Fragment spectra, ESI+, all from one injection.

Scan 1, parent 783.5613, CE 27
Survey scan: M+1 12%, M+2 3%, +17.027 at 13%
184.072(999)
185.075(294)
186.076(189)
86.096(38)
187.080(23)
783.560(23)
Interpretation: Ion formula probably C43H80N2O8P+. This ion alone may not settle the call. Estimated probability 0.72. Retention 600 s.
Peak formulas, by exact mass: m/z 783.560 precursor | m/z 184.072 C5H15NO4P+

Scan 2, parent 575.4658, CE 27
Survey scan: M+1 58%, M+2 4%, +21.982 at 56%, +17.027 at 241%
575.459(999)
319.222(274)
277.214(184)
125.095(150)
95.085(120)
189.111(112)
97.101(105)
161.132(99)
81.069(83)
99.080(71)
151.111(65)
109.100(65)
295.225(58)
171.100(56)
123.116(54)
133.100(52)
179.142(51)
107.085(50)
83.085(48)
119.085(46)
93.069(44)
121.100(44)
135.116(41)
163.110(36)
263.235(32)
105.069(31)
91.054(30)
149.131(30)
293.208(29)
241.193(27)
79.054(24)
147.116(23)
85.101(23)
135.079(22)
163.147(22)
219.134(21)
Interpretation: Ion C34H64NaO5+, likely [M+Na]+ of C34H64O5; structure open. This ion alone may not settle the call. Estimated probability 0.83. Retention 600 s.
Peak formulas, by exact mass: m/z 575.459 precursor | m/z 319.222 C18H32NaO3+ | m/z 219.134 C12H20NaO2+ | m/z 189.111 C9H17O4+ | m/z 179.142 C12H19O+ | m/z 171.100 C9H15O3+ | m/z 163.147 C12H19+ | m/z 163.110 C11H15O+ | m/z 161.132 C12H17+ | m/z 151.111 C10H15O+ | m/z 149.131 C11H17+ | m/z 147.116 C11H15+ | m/z 135.116 C10H15+ | m/z 135.079 C9H11O+ | m/z 133.100 C10H13+ | m/z 125.095 C8H13O+ | m/z 123.116 C9H15+ | m/z 121.100 C9H13+ | m/z 119.085 C9H11+ | m/z 109.100 C8H13+ | m/z 107.085 C8H11+ | m/z 105.069 C8H9+ | m/z 99.080 C6H11O+ | m/z 97.101 C7H13+ | m/z 95.085 C7H11+ | m/z 93.069 C7H9+ | m/z 91.054 C7H7+ | m/z 85.101 C6H13+ | m/z 83.085 C6H11+ | m/z 81.069 C6H9+ | m/z 79.054 C6H7+

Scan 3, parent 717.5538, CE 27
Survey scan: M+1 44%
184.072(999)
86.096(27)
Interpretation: Ion C39H78N2O7P+, likely [M+H]+ of C39H77N2O7P; structure open. Estimated probability 0.89. Retention 601 s.
Peak formulas, by exact mass: m/z 184.072 C5H15NO4P+

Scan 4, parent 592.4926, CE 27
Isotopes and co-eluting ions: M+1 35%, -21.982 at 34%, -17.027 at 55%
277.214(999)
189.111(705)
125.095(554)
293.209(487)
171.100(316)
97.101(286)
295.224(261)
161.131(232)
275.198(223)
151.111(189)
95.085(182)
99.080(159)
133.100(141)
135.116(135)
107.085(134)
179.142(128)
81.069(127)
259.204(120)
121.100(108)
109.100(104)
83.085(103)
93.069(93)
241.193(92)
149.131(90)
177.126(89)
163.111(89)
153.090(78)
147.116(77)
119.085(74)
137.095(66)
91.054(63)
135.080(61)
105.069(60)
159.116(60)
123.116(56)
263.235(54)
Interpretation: Ion formula probably C36H66NO5+. Estimated probability 0.69. Retention 601 s.
Peak formulas, by exact mass: m/z 295.224 C18H31O3+ | m/z 293.209 C18H29O3+ | m/z 277.214 C18H29O2+ | m/z 275.198 C18H27O2+ | m/z 263.235 C18H31O+ | m/z 259.204 C18H27O+ | m/z 241.193 C18H25+ | m/z 189.111 C9H17O4+ | m/z 179.142 C12H19O+ | m/z 177.126 C12H17O+ | m/z 171.100 C9H15O3+ | m/z 163.111 C11H15O+ | m/z 161.131 C12H17+ | m/z 159.116 C12H15+ | m/z 153.090 C9H13O2+ | m/z 151.111 C10H15O+ | m/z 149.131 C11H17+ | m/z 147.116 C11H15+ | m/z 137.095 C9H13O+ | m/z 135.116 C10H15+ | m/z 135.080 C9H11O+ | m/z 133.100 C10H13+ | m/z 125.095 C8H13O+ | m/z 123.116 C9H15+ | m/z 121.100 C9H13+ | m/z 119.085 C9H11+ | m/z 109.100 C8H13+ | m/z 107.085 C8H11+ | m/z 105.069 C8H9+ | m/z 99.080 C6H11O+ | m/z 97.101 C7H13+ | m/z 95.085 C7H11+ | m/z 93.069 C7H9+ | m/z 91.054 C7H7+ | m/z 83.085 C6H11+ | m/z 81.069 C6H9+

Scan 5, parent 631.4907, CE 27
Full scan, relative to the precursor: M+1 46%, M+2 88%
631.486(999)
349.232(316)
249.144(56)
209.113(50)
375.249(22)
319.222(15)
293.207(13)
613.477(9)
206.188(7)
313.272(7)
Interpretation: Candidate ion formulas, none certain: C34H67N2O8+, score 0.40. Retention 602 s.

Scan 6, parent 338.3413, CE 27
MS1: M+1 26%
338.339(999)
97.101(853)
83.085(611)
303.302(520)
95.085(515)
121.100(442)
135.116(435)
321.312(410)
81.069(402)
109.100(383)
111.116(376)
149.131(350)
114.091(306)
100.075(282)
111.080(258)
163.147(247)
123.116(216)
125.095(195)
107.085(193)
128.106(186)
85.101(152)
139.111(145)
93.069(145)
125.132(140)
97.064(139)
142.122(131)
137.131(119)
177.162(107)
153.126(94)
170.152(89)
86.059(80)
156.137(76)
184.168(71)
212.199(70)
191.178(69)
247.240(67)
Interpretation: Ion C22H44NO+, likely [M+H]+ of C22H43NO; structure open. Estimated probability 0.98. Retention 602 s.
Peak formulas, by exact mass: m/z 338.339 precursor | m/z 321.312 C22H41O+ (NH3 lost) | m/z 303.302 C22H39+ (H2O + NH3 lost) | m/z 212.199 C13H26NO+ (C9H18 lost) | m/z 184.168 C11H22NO+ (C11H22 lost) | m/z 177.162 C13H21+ (C9H23NO lost) | m/z 170.152 C10H20NO+ (C12H24 lost) | m/z 163.147 C12H19+ (C10H25NO lost) | m/z 156.137 C9H18NO+ (C13H26 lost) | m/z 153.126 C10H17O+ (C12H27N lost) | m/z 149.131 C11H17+ (C11H27NO lost) | m/z 142.122 C8H16NO+ (C14H28 lost) | m/z 139.111 C9H15O+ (C13H29N lost) | m/z 137.131 C10H17+ | m/z 135.116 C10H15+ | m/z 128.106 C7H14NO+ | m/z 125.132 C9H17+ | m/z 125.095 C8H13O+ | m/z 123.116 C9H15+ | m/z 121.100 C9H13+ | m/z 114.091 C6H12NO+ | m/z 111.116 C8H15+ | m/z 111.080 C7H11O+ | m/z 109.100 C8H13+ | m/z 107.085 C8H11+ | m/z 100.075 C5H10NO+ | m/z 97.101 C7H13+ | m/z 97.064 C6H9O+ | m/z 95.085 C7H11+ | m/z 93.069 C7H9+ | m/z 86.059 C4H8NO+ | m/z 85.101 C6H13+ | m/z 83.085 C6H11+ | m/z 81.069 C6H9+

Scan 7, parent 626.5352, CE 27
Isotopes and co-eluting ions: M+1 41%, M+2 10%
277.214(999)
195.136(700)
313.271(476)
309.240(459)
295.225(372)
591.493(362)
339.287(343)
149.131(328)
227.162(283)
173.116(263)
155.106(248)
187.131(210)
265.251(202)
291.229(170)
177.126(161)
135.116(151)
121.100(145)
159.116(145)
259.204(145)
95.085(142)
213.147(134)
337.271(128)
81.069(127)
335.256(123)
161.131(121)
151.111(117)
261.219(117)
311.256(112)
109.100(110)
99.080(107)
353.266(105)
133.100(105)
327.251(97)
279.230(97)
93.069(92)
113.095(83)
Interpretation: Ion formula probably C37H72NO6+. Retention 602 s.
Peak formulas, by exact mass: m/z 591.493 C37H67O5+ (H2O + NH3 lost) | m/z 353.266 C21H37O4+ | m/z 339.287 C21H39O3+ | m/z 337.271 C21H37O3+ | m/z 335.256 C21H35O3+ | m/z 327.251 C19H35O4+ | m/z 313.271 C19H37O3+ | m/z 311.256 C19H35O3+ | m/z 309.240 C19H33O3+ | m/z 295.225 C18H31O3+ | m/z 291.229 C19H31O2+ | m/z 279.230 C18H31O2+ | m/z 277.214 C18H29O2+ | m/z 265.251 C18H33O+ | m/z 261.219 C18H29O+ | m/z 259.204 C18H27O+ | m/z 227.162 C13H23O3+ | m/z 213.147 C12H21O3+ | m/z 195.136 C12H19O2+ | m/z 187.131 C10H19O3+ | m/z 177.126 C12H17O+ | m/z 173.116 C9H17O3+ | m/z 161.131 C12H17+ | m/z 159.116 C12H15+ | m/z 155.106 C9H15O2+ | m/z 151.111 C10H15O+ | m/z 149.131 C11H17+ | m/z 135.116 C10H15+ | m/z 133.100 C10H13+ | m/z 121.100 C9H13+ | m/z 113.095 C7H13O+ | m/z 109.100 C8H13+ | m/z 99.080 C6H11O+ | m/z 95.085 C7H11+ | m/z 93.069 C7H9+ | m/z 81.069 C6H9+

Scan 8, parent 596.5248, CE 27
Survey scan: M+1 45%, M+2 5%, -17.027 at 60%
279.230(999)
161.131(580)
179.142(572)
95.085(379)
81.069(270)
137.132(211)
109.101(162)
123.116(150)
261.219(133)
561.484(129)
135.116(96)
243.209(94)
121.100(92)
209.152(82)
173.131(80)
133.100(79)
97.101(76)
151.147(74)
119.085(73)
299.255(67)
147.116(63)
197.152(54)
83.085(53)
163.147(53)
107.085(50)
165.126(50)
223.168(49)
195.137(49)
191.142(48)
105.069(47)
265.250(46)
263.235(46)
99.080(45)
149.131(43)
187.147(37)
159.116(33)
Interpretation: Ion C36H70NO5+, likely [M+NH4]+ of C36H66O5; structure open. Estimated probability 0.79. Retention 602 s.
Structure candidates for C36H66O5 [M+NH4]+, most likely first: CCCCCC=CCC(CCCCCCCCC(=O)O)OC(CC=CCCCCC)CCCCCCCCC(=O)O 8% | CCCCCCC(O)CC=CCCCCCCCC(=O)OC(CC=CCCCCCCCC(=O)O)CCCCCC 6% | 13-[(Z)-13-hydroxyoctadec-9-enoyl]oxyoctadec-9-enoic acid, CCCCCC(O)CCC=CCCCCCCCC(=O)OC(CCC=CCCCCCCCC(=O)O)CCCCC 3% | not listed 83%
Peak formulas, by exact mass: m/z 561.484 C36H65O4+ (H2O + NH3 lost) | m/z 299.255 C18H35O3+ | m/z 279.230 C18H31O2+ | m/z 265.250 C18H33O+ | m/z 263.235 C18H31O+ | m/z 261.219 C18H29O+ | m/z 243.209 C18H27+ | m/z 223.168 C14H23O2+ | m/z 209.152 C13H21O2+ | m/z 197.152 C12H21O2+ | m/z 195.137 C12H19O2+ | m/z 191.142 C13H19O+ | m/z 179.142 C12H19O+ | m/z 173.131 C13H17+ | m/z 165.126 C11H17O+ | m/z 163.147 C12H19+ | m/z 161.131 C12H17+ | m/z 151.147 C11H19+ | m/z 149.131 C11H17+ | m/z 147.116 C11H15+ | m/z 137.132 C10H17+ | m/z 135.116 C10H15+ | m/z 133.100 C10H13+ | m/z 123.116 C9H15+ | m/z 121.100 C9H13+ | m/z 119.085 C9H11+ | m/z 109.101 C8H13+ | m/z 107.085 C8H11+ | m/z 105.069 C8H9+ | m/z 99.080 C6H11O+ | m/z 97.101 C7H13+ | m/z 95.085 C7H11+ | m/z 83.085 C6H11+ | m/z 81.069 C6H9+

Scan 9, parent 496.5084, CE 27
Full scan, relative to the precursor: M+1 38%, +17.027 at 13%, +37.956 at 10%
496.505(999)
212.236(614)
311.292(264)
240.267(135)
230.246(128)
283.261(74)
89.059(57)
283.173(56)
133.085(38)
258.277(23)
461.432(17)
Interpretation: Ion formula probably C32H66NO2+. Likely class: Fatty Acyls. Estimated probability 0.82. Retention 602 s.
Peak formulas, by exact mass: m/z 496.505 precursor | m/z 311.292 C20H39O2+ (C12H27N lost) | m/z 283.261 C18H35O2+ | m/z 240.267 C16H34N+ | m/z 230.246 C14H32NO+ | m/z 212.236 C14H30N+

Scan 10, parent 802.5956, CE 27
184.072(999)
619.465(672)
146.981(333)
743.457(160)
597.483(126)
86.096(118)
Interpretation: A weak lead: PC 36:2;O, C44H84NO9P, [M+H]+. The call may need more than this one scan. Estimated probability 0.51. The spectrum may be mixed. Retention 604 s.
Peak formulas, by exact mass: m/z 619.465 C34H68O7P+ (C10H17NO2 lost) | m/z 597.483 C32H70O7P+ | m/z 184.072 C5H15NO4P+ | m/z 86.096 C5H12N+

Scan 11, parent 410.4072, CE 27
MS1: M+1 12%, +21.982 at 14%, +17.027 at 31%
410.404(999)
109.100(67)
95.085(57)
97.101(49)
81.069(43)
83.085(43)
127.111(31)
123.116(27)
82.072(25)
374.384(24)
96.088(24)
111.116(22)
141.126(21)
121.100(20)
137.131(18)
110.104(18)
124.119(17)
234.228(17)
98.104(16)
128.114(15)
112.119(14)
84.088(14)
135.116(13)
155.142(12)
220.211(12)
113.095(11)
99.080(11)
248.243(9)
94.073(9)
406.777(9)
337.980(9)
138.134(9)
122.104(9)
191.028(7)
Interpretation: Ion C27H53O2+, likely [M+H]+ of C27H52O2; structure open. The selected precursor is its M+1 isotope peak. Estimated probability 0.86. Retention 604 s.

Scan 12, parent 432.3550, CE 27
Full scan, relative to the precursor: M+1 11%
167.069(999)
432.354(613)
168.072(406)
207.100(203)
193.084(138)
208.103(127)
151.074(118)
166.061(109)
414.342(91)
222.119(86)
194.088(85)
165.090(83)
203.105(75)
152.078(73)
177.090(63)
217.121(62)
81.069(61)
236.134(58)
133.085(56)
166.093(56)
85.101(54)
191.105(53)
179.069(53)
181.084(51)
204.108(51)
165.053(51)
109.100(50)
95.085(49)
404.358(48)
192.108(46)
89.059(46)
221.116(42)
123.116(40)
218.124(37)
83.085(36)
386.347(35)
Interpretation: Ion formula probably C28H47O3+. The selected precursor is its M+1 isotope peak. Estimated probability 0.76. Retention 604 s.

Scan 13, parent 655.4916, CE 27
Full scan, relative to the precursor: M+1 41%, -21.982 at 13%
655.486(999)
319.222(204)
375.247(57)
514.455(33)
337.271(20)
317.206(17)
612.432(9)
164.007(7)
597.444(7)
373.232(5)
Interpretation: Ion C39H68NaO6+, likely [M+Na]+ of C39H68O6; structure open. Estimated probability 0.78. Retention 605 s.
Peak formulas, by exact mass: m/z 655.486 precursor | m/z 319.222 C18H32NaO3+ | m/z 317.206 C18H30NaO3+

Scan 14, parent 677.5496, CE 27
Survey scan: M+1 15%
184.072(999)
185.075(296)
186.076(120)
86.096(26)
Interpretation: A weak lead: SM 32:1;O2, C37H75N2O6P, [M+H]+. The selected precursor is its M+2 isotope peak. Estimated probability 0.58. Retention 605 s.

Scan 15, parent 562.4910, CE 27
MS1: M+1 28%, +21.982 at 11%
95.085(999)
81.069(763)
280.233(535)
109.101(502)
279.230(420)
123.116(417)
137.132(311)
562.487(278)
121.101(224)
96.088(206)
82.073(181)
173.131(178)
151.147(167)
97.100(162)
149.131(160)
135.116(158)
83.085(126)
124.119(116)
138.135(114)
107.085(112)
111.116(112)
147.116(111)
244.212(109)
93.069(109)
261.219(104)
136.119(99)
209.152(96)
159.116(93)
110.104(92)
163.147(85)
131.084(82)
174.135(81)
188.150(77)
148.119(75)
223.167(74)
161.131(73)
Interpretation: Ion formula C36H65O4+; adduct and structure open. Likely class: Fatty Acyls. The selected precursor is its M+1 isotope peak. Estimated probability 0.97. Retention 606 s.

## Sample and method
Species: Helicoverpa armigera
Mass spectrometer: Thermo Fusion Tribrid Orbitrap
Time: late response (48 h)
Method: positive mode
Medium: artificial diet
Treatment: artificial diet (control)
Material: whole larvae
Sample metadata: sample source: Late
Data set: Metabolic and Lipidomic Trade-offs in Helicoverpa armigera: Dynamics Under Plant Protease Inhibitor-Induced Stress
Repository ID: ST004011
